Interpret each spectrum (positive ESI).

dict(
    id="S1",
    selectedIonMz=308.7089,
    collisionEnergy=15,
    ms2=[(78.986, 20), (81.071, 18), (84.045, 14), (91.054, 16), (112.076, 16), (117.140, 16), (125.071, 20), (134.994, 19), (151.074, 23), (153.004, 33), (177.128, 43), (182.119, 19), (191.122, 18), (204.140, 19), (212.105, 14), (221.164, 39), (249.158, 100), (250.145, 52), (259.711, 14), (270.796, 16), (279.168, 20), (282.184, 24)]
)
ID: By mass alone: 84.045 C4H6NO+, 81.071 C6H9+. Formula: undetermined. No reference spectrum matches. The spectrum may be mixed. RT 17.0 min.

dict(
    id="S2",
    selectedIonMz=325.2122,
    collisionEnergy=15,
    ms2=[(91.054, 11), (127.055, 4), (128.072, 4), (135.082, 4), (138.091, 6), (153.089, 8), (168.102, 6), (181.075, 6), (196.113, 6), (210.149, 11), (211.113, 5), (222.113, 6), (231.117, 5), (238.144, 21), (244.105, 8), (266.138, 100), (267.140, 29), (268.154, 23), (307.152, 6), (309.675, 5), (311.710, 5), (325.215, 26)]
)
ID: Mass differences fit C3H9N to 266.138. Ranked ion formulas (unconfirmed): C17H29N2O4+, score 0.45. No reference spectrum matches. RT 17.0 min.

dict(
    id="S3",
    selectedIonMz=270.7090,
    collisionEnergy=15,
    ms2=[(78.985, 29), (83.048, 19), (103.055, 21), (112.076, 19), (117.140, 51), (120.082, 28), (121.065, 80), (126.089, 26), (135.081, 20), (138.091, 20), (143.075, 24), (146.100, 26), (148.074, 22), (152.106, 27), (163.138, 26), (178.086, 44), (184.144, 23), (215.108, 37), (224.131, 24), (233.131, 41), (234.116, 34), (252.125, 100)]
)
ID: Formula: undetermined. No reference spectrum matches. RT 17.0 min.

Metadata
Acquired on: Waters SYNAPT G2-S
